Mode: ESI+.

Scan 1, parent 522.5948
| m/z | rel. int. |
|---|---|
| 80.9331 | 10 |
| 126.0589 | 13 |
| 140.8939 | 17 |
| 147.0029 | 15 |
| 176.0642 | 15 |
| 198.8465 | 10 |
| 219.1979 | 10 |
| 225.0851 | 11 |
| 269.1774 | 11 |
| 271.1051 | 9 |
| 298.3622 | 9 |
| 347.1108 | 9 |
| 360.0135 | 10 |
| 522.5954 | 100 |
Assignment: Tentative composition C36H76N+. A better scan would help confirm this. Retention 10.6 min.

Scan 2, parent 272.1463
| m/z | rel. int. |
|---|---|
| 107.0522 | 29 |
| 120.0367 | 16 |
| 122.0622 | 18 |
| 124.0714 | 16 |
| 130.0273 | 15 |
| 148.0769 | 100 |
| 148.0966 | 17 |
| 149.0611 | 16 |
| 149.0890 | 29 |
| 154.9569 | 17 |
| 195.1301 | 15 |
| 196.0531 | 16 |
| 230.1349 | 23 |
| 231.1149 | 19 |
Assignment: Fragments with one fitting formula: 148.0966 C6H14NO3+. Formula: undetermined. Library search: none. Retention 11.2 min.

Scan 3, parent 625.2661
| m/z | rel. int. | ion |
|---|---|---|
| 343.1942 | 31 | C24H25NO+• |
| 451.2167 | 26 |  |
| 465.2321 | 27 |  |
| 481.2568 | 24 |  |
| 493.2520 | 47 |  |
| 504.2509 | 25 |  |
| 505.2210 | 29 |  |
| 521.2556 | 42 |  |
| 538.2579 | 93 | C34H36NO5+ |
| 539.2553 | 24 | C33H35N2O5+ |
| 565.2435 | 91 | C33H33N4O5+ |
| 566.2568 | 34 |  |
| 567.2518 | 29 | C34H35N2O6+ |
| 625.2653 | 100 | C35H37N4O7+ precursor |
Assignment: Tentative composition C35H37N4O7+. Retention 7.8 min.

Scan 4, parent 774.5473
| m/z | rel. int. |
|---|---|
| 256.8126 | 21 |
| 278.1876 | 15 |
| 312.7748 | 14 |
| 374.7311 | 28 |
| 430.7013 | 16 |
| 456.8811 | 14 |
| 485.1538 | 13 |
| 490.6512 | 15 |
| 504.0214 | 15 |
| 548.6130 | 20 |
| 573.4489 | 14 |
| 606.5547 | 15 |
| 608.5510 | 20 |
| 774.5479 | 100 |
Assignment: Tentative composition C43H77NNaO9+. Another ion of the same compound would help confirm this. Some main peaks are unassigned, so the spectrum may be mixed. Retention 9.7 min.

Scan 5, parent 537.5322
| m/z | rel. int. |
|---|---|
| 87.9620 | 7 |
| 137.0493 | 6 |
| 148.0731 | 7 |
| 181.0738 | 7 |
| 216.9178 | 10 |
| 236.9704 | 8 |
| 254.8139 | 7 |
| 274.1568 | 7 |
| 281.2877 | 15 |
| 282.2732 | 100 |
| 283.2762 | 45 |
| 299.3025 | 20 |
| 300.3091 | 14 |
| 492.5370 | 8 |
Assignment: Tentative composition C34H69N2O2+. A better scan would help confirm this. Some main peaks are unassigned, so the spectrum may be mixed. Retention 12.2 min.

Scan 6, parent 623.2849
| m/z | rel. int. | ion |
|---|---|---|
| 273.1610 | 11 | C16H21N2O2+ |
| 294.1252 | 12 |  |
| 320.1163 | 12 | C19H16N2O3+• |
| 521.2589 | 11 |  |
| 531.2380 | 28 | C33H31N4O3+ |
| 549.2505 | 15 | C33H33N4O4+ |
| 550.2587 | 14 | C35H36NO5+ |
| 559.2281 | 22 |  |
| 560.2432 | 17 |  |
| 585.2772 | 15 |  |
| 591.2617 | 60 | C35H35N4O5+ |
| 592.2657 | 47 | C35H36N4O5+• |
| 621.4456 | 12 |  |
| 623.2864 | 100 | C36H39N4O6+ precursor |
Assignment: Tentative composition C36H39N4O6+. Likely class: Tetrapyrroles and derivatives. Retention 8.1 min.
Candidates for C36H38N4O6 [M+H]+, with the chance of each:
C=Cc1c2[nH]c(c1C)C=C1NC(=C3c4[nH]c(c(C)c4C(=O)C3C(=O)OC)C=c3[nH]c(c(C=O)c3CC)=C2)C(CCC(=O)OC)C1C: 0.15
COC(=O)CCC1=C(C)c2cc3[nH]c(cc4[nH]c(cc5nc(cc1n2)C(CCC(=O)OC)=C5C)c(C1CO1)c4C)c(C1CO1)c3C: 0.07
COC(=O)CCC1=C(C)C2=NC1=CC1=NC(=CC3=NC(=Cc4[nH]c(c(=C(C)O)c4C)=C2)C(C(C)=O)=C3C)C(C)=C1CCC(=O)OC: 0.06
COC(=O)CCC1=C(C)c2cc3[nH]c(cc4nc(cc5[nH]c(cc1n2)c(CCC(=O)OC)c5C)C(C1CO1)=C4C)c(C1CO1)c3C: 0.05
not listed: 0.67

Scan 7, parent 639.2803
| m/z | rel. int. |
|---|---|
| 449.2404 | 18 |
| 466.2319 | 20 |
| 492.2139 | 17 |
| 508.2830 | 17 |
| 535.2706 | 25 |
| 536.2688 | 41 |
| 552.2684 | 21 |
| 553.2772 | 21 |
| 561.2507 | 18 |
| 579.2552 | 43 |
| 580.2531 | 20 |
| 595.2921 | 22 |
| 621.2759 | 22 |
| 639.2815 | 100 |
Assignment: Tentative composition C36H39N4O7+. Retention 8.5 min.

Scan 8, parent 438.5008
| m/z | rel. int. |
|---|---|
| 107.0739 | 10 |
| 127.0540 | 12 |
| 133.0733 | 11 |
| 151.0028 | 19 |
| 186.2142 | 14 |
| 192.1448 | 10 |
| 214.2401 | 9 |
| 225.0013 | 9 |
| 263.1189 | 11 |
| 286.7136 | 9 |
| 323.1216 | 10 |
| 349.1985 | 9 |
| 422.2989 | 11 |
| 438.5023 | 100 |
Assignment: Fragments with one fitting formula: 127.0540 C10H7+. Formula: undetermined. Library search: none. Retention 8.8 min.

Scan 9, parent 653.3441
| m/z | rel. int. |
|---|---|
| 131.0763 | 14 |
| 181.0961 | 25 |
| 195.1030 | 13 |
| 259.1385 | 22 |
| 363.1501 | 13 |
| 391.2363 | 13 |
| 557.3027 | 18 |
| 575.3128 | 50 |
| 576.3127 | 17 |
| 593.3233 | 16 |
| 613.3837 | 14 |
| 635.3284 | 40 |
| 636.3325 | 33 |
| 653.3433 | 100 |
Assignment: Precursor loses C2H4O2 to 593.3233. Formula: undetermined. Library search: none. Retention 7.5 min.

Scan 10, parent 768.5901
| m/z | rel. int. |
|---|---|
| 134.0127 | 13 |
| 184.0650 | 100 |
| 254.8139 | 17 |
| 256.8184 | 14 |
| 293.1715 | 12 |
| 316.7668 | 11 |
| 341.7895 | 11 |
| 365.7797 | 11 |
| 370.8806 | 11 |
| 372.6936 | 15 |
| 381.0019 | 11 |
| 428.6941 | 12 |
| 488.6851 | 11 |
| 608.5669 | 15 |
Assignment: Tentatively the lipid PC 36:2 (C44H84NO8P, [M+H-H2O]+). Some main peaks are unassigned, so the spectrum may be mixed. Retention 8.4 min.

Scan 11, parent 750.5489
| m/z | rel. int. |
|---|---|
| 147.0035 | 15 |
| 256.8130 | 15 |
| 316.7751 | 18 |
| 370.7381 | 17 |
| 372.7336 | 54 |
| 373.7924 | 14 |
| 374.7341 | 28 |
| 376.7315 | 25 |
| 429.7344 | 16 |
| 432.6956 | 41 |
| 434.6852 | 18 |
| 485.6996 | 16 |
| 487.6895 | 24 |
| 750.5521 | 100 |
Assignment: The ion is C41H77NNaO9+. Another ion of the same compound would help confirm this. Some main peaks are unassigned, so the spectrum may be mixed. Retention 9.6 min.

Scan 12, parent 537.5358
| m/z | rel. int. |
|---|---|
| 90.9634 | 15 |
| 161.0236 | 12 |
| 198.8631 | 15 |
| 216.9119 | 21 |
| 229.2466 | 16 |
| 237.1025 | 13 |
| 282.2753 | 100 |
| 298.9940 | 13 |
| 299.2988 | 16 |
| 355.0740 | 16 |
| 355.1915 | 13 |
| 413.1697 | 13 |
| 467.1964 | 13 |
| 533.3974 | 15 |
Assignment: Tentative composition C34H69N2O2+. A better scan would help confirm this. Some main peaks are unassigned, so the spectrum may be mixed. Retention 12.7 min.

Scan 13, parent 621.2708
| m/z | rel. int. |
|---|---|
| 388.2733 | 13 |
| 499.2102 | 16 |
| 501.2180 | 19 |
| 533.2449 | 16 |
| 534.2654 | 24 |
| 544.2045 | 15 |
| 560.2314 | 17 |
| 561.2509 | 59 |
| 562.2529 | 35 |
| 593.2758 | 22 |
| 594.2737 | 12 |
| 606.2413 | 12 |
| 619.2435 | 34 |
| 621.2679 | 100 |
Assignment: Tentative composition C36H37N4O6+. Another ion of the same compound would help confirm this. Retention 8.2 min.

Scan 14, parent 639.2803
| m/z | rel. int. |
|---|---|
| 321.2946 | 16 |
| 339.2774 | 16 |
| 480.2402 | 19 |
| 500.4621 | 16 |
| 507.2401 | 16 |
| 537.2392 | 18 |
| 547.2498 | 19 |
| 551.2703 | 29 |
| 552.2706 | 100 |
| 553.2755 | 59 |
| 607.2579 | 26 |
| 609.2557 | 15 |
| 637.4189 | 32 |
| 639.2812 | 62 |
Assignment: Tentative composition C36H39N4O7+. A better scan would help confirm this. Retention 8.1 min.

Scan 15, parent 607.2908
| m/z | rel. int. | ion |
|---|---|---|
| 80.9349 | 10 |  |
| 134.0937 | 11 |  |
| 168.0282 | 10 |  |
| 197.0759 | 11 |  |
| 225.1150 | 10 | C15H15NO+• |
| 231.0897 | 11 | C13H13NO3+• |
| 286.2968 | 11 |  |
| 397.1258 | 11 |  |
| 486.2150 | 10 |  |
| 489.3102 | 13 |  |
| 547.2712 | 61 | C34H35N4O3+ |
| 548.2762 | 32 | C34H36N4O3+• |
| 549.2818 | 11 |  |
| 607.2932 | 100 | C36H39N4O5+ precursor |
Assignment: Tentative composition C36H39N4O5+. Likely class: Tetrapyrroles and derivatives. Retention 8.9 min.

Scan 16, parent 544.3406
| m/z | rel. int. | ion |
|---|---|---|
| 86.0884 | 11 |  |
| 104.0927 | 10 |  |
| 135.1027 | 8 |  |
| 184.0016 | 9 |  |
| 184.0657 | 100 |  |
| 185.0675 | 8 |  |
| 188.0089 | 8 |  |
| 195.0661 | 8 | C10H11O4+ |
| 239.0593 | 8 |  |
| 315.1842 | 8 |  |
| 353.1471 | 8 |  |
| 465.1187 | 8 |  |
| 467.2604 | 8 |  |
| 526.3136 | 10 |  |
Assignment: Tentative composition C28H51NO7P+. A better scan would help confirm this. Retention 6.2 min.

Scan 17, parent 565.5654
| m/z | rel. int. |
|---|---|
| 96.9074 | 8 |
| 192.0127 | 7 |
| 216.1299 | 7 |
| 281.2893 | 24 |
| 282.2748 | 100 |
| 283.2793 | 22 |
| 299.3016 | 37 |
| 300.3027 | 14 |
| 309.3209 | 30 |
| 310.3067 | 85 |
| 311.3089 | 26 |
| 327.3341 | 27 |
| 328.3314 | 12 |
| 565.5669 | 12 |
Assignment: The ion is C36H73N2O2+. A better scan would help confirm this. Some main peaks are unassigned, so the spectrum may be mixed. Retention 10.6 min.

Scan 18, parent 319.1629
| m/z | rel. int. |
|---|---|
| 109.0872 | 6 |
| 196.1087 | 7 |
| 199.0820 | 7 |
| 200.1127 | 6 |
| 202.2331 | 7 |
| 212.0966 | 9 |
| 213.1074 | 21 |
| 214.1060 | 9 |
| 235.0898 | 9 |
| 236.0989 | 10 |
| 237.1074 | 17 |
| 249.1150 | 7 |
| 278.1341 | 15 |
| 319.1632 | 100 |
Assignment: Formula: undetermined. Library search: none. Retention 13.1 min.

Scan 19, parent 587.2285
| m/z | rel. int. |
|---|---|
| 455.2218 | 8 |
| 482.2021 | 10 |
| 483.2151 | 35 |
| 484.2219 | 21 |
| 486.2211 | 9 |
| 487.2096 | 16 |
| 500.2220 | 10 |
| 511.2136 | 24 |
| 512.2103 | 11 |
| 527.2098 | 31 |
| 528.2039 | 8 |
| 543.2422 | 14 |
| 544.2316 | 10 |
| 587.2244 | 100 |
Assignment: Precursor loses C2H4O2 to 527.2098. Tentative formulas, best first: C30H34F3N4O3S+ (score 0.12, explains 96%). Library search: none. Retention 7.3 min.

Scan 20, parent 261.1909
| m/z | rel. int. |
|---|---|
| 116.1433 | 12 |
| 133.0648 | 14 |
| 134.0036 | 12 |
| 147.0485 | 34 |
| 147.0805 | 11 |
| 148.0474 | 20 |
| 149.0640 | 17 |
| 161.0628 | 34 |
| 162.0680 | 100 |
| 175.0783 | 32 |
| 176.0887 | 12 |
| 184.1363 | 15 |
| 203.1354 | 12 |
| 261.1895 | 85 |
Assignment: Fragments with one fitting formula: 116.1433 C7H18N+. Formula: undetermined. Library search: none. Retention 5.0 min.

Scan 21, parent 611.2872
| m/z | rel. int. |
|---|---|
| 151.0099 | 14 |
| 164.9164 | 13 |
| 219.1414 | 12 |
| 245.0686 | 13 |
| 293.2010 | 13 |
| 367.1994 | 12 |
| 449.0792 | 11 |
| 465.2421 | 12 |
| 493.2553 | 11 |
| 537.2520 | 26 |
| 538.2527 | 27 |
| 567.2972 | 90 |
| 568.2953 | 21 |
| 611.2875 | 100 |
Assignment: Precursor loses CO2 to 567.2972. Formula: undetermined. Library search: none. Retention 6.4 min.

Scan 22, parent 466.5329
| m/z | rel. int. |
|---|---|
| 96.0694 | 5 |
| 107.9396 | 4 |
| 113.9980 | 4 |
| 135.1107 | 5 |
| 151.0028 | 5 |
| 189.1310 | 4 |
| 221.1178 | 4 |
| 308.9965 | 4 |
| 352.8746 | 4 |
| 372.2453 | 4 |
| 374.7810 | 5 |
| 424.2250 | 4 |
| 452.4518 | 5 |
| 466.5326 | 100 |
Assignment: Tentative composition C32H68N+. A better scan would help confirm this. Retention 9.2 min.

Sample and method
Species named by the depositors: Porites
MS platform: maXis
Method: maXis QTOF
Project: Coral Interface Metabolomics
